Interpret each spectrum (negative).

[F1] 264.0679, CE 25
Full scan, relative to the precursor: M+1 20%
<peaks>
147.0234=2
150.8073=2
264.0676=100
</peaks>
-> Tentative composition C16H10NO3-. This scan alone may not settle the call. RT = 74 s

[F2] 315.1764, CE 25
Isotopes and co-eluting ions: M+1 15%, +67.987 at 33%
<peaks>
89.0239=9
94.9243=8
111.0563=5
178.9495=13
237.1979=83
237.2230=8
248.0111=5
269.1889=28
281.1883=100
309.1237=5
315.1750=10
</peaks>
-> Ranked ion formulas (unconfirmed): C15H27N2O3S- (49% of fragment height). Neutral losses: H2S to 281.1883. RT = 74 s

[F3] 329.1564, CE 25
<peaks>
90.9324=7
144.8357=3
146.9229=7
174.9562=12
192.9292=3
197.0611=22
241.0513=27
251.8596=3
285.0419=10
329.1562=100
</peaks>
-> Tentative composition C14H30ClO4S-. This ion alone may not settle the call. The spectrum may be mixed. RT = 75 s

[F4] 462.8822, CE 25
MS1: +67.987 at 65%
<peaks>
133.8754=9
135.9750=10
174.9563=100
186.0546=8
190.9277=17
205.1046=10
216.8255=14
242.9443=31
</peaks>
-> Likely inorganic or metal-containing ion. Estimated probability 0.80. RT = 75 s

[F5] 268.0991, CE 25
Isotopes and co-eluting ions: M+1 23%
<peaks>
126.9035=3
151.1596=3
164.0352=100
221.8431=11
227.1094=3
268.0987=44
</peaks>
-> Likely formula C16H15NO3 ([M-H]-, ion C16H14NO3-). Estimated probability 0.88. RT = 75 s.
Peaks: 164.0352: C8H6NO3-; 268.0987: C16H14NO3- precursor
Candidates for C16H15NO3 [M-H]-, with the chance of each: N-(2-phenylethyl)-1,3-benzodioxole-5-carboxamide, O=C(NCCc1ccccc1)c1ccc2c(c1)OCO2: 0.25; not listed: 0.75

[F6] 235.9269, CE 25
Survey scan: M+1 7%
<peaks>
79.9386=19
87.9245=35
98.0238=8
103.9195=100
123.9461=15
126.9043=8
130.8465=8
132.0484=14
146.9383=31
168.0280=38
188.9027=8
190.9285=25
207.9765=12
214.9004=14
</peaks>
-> Likely inorganic or metal-containing ion. Estimated probability 0.80. RT = 76 s

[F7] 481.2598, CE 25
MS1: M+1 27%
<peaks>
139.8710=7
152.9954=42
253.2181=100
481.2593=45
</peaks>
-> Tentative composition C22H42O9P-. Estimated probability 0.53. RT = 76 s.
Peaks: 152.9954: C3H6O5P-; 253.2181: C16H29O2-; 481.2593: C22H42O9P- precursor

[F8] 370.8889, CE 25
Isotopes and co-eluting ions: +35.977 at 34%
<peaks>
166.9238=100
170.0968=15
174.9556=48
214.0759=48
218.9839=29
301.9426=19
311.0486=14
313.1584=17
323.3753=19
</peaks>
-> Likely inorganic or metal-containing ion. This scan alone may not settle the call. Estimated probability 0.78. RT = 76 s

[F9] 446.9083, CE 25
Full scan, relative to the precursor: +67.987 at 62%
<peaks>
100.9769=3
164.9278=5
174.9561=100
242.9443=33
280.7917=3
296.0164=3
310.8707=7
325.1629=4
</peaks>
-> Likely inorganic or metal-containing ion. Estimated probability 0.80. RT = 77 s

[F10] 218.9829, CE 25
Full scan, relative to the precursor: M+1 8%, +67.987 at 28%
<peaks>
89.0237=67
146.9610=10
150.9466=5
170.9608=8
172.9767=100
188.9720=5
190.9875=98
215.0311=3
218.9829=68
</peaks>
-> Likely inorganic or metal-containing ion. Estimated probability 0.80. RT = 77 s

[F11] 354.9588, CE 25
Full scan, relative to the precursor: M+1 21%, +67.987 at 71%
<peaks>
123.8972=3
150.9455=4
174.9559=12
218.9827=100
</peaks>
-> Likely inorganic or metal-containing ion. Estimated probability 0.65. RT = 77 s

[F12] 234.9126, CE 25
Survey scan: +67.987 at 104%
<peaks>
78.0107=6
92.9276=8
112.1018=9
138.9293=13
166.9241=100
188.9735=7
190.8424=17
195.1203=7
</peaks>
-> Likely inorganic or metal-containing ion. Estimated probability 0.80. RT = 77 s

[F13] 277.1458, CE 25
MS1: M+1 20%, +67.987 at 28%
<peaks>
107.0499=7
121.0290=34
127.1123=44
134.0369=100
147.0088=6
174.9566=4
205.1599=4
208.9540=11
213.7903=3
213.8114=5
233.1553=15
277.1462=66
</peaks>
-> Ion formula C16H21O4-; adduct and structure open. Class: Benzene and substituted derivatives. This scan alone may not settle the call. Estimated probability 0.98. RT = 77 s.
Peaks: 107.0499: C7H7O-; 121.0290: C7H5O2-; 127.1123: C8H15O-; 134.0369: C8H6O2-•; 205.1599: C14H21O- (loss of C2O3); 233.1553: C15H21O2- (loss of CO2); 277.1462: C16H21O4- precursor

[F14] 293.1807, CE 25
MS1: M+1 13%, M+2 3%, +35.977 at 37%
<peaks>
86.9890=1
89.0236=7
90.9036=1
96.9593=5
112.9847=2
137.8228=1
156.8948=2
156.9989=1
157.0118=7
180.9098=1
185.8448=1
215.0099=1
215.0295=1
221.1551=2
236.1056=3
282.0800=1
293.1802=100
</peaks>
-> Likely formula C14H30O4S ([M-H]-, ion C14H29O4S-). RT = 78 s

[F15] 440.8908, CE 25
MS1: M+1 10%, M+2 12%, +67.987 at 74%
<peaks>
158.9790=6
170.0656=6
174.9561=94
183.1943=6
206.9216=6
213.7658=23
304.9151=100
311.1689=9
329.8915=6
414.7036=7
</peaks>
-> Likely inorganic or metal-containing ion. This scan alone may not settle the call. Estimated probability 0.78. RT = 78 s

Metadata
Organism or sample type: Homo sapiens
Instrument: ABI Sciex 6600 TripleTOF
Run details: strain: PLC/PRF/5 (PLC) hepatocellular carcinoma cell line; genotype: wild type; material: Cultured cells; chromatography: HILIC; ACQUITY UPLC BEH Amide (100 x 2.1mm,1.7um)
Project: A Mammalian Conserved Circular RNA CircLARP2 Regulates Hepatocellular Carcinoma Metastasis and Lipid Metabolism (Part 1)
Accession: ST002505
